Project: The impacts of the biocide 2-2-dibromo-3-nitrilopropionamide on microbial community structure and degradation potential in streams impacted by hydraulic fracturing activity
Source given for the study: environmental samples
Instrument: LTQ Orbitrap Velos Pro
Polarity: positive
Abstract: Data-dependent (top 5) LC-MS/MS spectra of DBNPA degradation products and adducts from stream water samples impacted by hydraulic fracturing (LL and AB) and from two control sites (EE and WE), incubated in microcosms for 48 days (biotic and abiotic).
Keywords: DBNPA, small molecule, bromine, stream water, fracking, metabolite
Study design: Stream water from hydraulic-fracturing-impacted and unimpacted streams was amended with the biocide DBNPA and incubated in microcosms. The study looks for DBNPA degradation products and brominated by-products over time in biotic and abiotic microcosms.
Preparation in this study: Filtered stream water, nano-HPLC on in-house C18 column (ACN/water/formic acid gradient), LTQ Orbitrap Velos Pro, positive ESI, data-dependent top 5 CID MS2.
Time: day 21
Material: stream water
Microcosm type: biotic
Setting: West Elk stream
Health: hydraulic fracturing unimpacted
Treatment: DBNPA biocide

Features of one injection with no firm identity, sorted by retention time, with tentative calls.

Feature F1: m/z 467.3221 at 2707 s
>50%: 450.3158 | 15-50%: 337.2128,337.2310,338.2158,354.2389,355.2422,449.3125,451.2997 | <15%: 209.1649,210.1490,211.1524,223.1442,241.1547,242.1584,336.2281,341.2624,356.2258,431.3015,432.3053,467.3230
The ion is C24H43N4O5+. A better scan would help confirm this.

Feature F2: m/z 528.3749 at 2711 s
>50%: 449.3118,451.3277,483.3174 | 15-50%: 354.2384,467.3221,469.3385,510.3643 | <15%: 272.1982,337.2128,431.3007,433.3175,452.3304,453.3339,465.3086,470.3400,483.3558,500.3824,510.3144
Precursor loses H2O to 510.3643, C2H7N to 483.3174. No formula scored well. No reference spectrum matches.

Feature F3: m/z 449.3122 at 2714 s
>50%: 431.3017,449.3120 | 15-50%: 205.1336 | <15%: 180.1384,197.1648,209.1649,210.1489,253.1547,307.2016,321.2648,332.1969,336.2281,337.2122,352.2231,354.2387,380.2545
Tentative composition C24H41N4O4+. Estimated probability 0.87.
Peak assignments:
  205.1336: C12H17N2O+
  209.1649: C12H21N2O+
  210.1489: C12H20NO2+
  253.1547: C13H21N2O3+
  307.2016: C17H27N2O3+
  321.2648: C18H33N4O+
  332.1969: C18H26N3O3+
  336.2281: C18H30N3O3+
  354.2387: C18H32N3O4+ (C6H9N lost)
  431.3017: C24H39N4O3+ (H2O lost)
  449.3120: C24H41N4O4+ precursor

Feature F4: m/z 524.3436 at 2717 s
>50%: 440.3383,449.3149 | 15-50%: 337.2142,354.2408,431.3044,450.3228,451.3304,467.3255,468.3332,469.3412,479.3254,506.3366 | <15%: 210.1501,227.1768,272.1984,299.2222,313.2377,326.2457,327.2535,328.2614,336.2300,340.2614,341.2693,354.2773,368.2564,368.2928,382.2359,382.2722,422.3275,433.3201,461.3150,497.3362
No formula scored well. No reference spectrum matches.

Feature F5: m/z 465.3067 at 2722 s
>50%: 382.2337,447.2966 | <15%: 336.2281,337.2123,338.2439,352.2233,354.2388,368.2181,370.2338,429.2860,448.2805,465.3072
Ion C24H41N4O5+, likely [M+H]+ of C24H40N4O5; structure open. Estimated probability 0.85.
Peak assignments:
  337.2123: C18H29N2O4+
  338.2439: C18H32N3O3+
  352.2233: C18H30N3O4+
  354.2388: C18H32N3O4+
  368.2181: C18H30N3O5+ (C6H11N lost)
  382.2337: C19H32N3O5+ (C5H9N lost)
  447.2966: C24H39N4O4+ (H2O lost)
  448.2805: C24H38N3O5+ (NH3 lost)
  465.3072: C24H41N4O5+ precursor

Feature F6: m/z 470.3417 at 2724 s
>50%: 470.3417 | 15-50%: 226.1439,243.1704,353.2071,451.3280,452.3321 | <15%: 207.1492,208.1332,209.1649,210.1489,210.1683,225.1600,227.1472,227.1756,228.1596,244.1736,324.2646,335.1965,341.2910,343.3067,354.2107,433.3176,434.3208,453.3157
Precursor loses H2O to 452.3321. No formula scored well. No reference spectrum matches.

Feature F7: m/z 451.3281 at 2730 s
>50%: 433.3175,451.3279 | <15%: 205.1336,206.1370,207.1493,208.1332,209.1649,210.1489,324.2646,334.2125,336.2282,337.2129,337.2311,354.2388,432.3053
Ion C24H43N4O4+, likely [M+H]+ of C24H42N4O4; structure open. Estimated probability 0.70.
Candidates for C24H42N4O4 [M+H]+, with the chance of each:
  0.14 O=C1CCCCC(=O)NCCCCCCNC(=O)CCCCC(=O)NCCCCC=CN1 (in silico)
  0.86 none of these
Peak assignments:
  205.1336: C12H17N2O+
  207.1493: C12H19N2O+
  209.1649: C12H21N2O+
  324.2646: C18H34N3O2+
  334.2125: C18H28N3O3+
  336.2282: C18H30N3O3+
  354.2388: C18H32N3O4+ (C6H11N lost)
  433.3175: C24H41N4O3+ (H2O lost)
  451.3279: C24H43N4O4+ precursor

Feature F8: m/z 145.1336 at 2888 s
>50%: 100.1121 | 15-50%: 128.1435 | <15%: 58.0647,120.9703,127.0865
Tentatively Milacemide, CCCCCNCC(N)=O (C7H16N2O, [M+H]+). Estimated probability 0.64.
Candidates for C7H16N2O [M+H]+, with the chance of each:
  0.64 Milacemide, CCCCCNCC(N)=O
  0.04 2-(propylamino)butanamide, CCCNC(CC)C(N)=O
  0.03 2-(butylamino)propanamide, CCCCNC(C)C(N)=O
  0.29 none of these
Peak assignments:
  58.0647: C3H8N+ (C4H9NO lost)
  100.1121: C6H14N+ (CH3NO lost)
